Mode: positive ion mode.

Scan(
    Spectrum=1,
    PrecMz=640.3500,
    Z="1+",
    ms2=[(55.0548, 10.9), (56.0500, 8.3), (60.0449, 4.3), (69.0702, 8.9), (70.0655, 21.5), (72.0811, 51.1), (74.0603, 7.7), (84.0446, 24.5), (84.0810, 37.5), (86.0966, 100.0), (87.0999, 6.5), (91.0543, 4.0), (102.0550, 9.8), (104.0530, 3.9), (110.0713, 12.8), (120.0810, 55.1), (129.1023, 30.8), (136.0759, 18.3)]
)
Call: Fragments with one fitting formula: 136.0759 C8H10NO+, 129.1023 C6H13N2O+, 120.0810 C8H10N+, 110.0713 C5H8N3+, 102.0550 C4H8NO2+, 86.0966 C5H12N+, 84.0810 C5H10N+, 84.0446 C4H6NO+, 74.0603 C3H8NO+, 72.0811 C4H10N+, 70.0655 C4H8N+, 69.0702 C5H9+, 56.0500 C3H6N+, 55.0548 C4H7+. Elutes at 4.3 min.

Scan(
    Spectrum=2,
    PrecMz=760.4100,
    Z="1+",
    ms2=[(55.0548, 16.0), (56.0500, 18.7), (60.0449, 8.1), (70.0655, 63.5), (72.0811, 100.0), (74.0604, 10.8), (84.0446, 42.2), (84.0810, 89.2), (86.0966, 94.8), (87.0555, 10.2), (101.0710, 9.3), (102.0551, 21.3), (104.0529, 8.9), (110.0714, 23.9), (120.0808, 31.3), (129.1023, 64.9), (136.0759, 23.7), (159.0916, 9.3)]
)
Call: Fragments with one fitting formula: 159.0916 C10H11N2+, 136.0759 C8H10NO+, 129.1023 C6H13N2O+, 120.0808 C8H10N+, 110.0714 C5H8N3+, 102.0551 C4H8NO2+, 101.0710 C4H9N2O+, 87.0555 C3H7N2O+, 86.0966 C5H12N+, 84.0810 C5H10N+, 84.0446 C4H6NO+, 74.0604 C3H8NO+, 72.0811 C4H10N+, 70.0655 C4H8N+, 60.0449 C2H6NO+, 56.0500 C3H6N+, 55.0548 C4H7+. Elutes at 4.3 min.

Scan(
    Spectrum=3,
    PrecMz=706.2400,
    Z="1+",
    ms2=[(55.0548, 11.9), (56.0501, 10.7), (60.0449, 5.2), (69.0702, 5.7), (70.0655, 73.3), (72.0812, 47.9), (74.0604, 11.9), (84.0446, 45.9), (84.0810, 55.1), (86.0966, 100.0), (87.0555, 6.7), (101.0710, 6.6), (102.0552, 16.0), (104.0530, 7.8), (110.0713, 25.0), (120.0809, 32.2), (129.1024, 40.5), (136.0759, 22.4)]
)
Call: Fragments with one fitting formula: 136.0759 C8H10NO+, 129.1024 C6H13N2O+, 120.0809 C8H10N+, 110.0713 C5H8N3+, 102.0552 C4H8NO2+, 101.0710 C4H9N2O+, 87.0555 C3H7N2O+, 86.0966 C5H12N+, 84.0810 C5H10N+, 84.0446 C4H6NO+, 74.0604 C3H8NO+, 72.0812 C4H10N+, 70.0655 C4H8N+, 69.0702 C5H9+, 60.0449 C2H6NO+, 56.0501 C3H6N+, 55.0548 C4H7+. Elutes at 4.3 min.

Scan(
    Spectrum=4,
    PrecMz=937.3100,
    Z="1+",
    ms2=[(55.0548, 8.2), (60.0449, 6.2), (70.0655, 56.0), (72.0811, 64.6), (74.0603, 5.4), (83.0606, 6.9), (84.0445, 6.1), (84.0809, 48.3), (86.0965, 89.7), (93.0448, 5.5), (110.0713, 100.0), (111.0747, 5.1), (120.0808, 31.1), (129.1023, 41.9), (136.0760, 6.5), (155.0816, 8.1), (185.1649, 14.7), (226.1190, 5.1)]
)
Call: Fragments with one fitting formula: 155.0816 C7H11N2O2+, 136.0760 C8H10NO+, 129.1023 C6H13N2O+, 120.0808 C8H10N+, 110.0713 C5H8N3+, 93.0448 C5H5N2+, 86.0965 C5H12N+, 84.0809 C5H10N+, 84.0445 C4H6NO+, 83.0606 C4H7N2+, 74.0603 C3H8NO+, 72.0811 C4H10N+, 70.0655 C4H8N+, 60.0449 C2H6NO+, 55.0548 C4H7+. Elutes at 4.4 min.

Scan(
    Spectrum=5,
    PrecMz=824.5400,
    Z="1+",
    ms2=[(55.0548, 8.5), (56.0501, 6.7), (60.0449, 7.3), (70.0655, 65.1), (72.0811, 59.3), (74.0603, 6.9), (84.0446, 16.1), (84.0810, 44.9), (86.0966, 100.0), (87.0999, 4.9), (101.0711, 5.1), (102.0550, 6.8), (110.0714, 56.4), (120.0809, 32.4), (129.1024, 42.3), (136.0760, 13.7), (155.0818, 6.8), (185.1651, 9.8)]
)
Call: Fragments with one fitting formula: 155.0818 C7H11N2O2+, 136.0760 C8H10NO+, 129.1024 C6H13N2O+, 120.0809 C8H10N+, 110.0714 C5H8N3+, 102.0550 C4H8NO2+, 101.0711 C4H9N2O+, 86.0966 C5H12N+, 84.0810 C5H10N+, 84.0446 C4H6NO+, 74.0603 C3H8NO+, 72.0811 C4H10N+, 70.0655 C4H8N+, 60.0449 C2H6NO+, 56.0501 C3H6N+, 55.0548 C4H7+. Elutes at 4.4 min.

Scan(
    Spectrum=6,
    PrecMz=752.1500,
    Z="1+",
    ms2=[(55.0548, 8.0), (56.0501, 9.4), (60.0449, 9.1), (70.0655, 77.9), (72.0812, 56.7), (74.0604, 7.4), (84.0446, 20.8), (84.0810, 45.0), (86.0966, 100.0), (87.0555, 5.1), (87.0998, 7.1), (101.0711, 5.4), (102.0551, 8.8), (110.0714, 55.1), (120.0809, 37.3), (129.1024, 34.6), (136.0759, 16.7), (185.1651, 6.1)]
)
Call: Fragments with one fitting formula: 136.0759 C8H10NO+, 129.1024 C6H13N2O+, 120.0809 C8H10N+, 110.0714 C5H8N3+, 102.0551 C4H8NO2+, 101.0711 C4H9N2O+, 87.0555 C3H7N2O+, 86.0966 C5H12N+, 84.0810 C5H10N+, 84.0446 C4H6NO+, 74.0604 C3H8NO+, 72.0812 C4H10N+, 70.0655 C4H8N+, 60.0449 C2H6NO+, 56.0501 C3H6N+, 55.0548 C4H7+. Elutes at 4.5 min.

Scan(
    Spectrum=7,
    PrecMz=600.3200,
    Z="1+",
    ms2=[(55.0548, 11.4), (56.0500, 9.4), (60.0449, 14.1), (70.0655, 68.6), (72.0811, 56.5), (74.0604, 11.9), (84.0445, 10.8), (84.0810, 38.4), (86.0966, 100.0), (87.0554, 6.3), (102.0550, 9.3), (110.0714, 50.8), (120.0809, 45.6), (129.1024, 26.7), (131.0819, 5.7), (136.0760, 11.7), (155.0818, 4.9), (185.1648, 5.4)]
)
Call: Fragments with one fitting formula: 136.0760 C8H10NO+, 131.0819 C5H11N2O2+, 129.1024 C6H13N2O+, 120.0809 C8H10N+, 110.0714 C5H8N3+, 102.0550 C4H8NO2+, 87.0554 C3H7N2O+, 86.0966 C5H12N+, 84.0810 C5H10N+, 84.0445 C4H6NO+, 74.0604 C3H8NO+, 72.0811 C4H10N+, 70.0655 C4H8N+, 60.0449 C2H6NO+, 56.0500 C3H6N+, 55.0548 C4H7+. Elutes at 4.5 min.

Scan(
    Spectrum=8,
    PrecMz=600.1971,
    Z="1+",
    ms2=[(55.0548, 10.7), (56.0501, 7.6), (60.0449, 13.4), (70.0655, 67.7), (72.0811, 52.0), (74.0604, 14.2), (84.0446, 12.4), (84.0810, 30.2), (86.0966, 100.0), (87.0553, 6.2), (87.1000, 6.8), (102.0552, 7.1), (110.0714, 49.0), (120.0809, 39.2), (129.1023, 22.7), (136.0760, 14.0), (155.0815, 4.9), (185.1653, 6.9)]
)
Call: Fragments with one fitting formula: 136.0760 C8H10NO+, 129.1023 C6H13N2O+, 120.0809 C8H10N+, 110.0714 C5H8N3+, 102.0552 C4H8NO2+, 87.0553 C3H7N2O+, 86.0966 C5H12N+, 84.0810 C5H10N+, 84.0446 C4H6NO+, 74.0604 C3H8NO+, 72.0811 C4H10N+, 70.0655 C4H8N+, 60.0449 C2H6NO+, 56.0501 C3H6N+, 55.0548 C4H7+. Elutes at 4.5 min.

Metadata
Species: Mus musculus
Instrument: Q Exactive
Preparation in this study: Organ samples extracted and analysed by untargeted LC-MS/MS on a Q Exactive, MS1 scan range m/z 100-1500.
Sex: female
Dataset: ABX 3D Mouse Plates 22-28
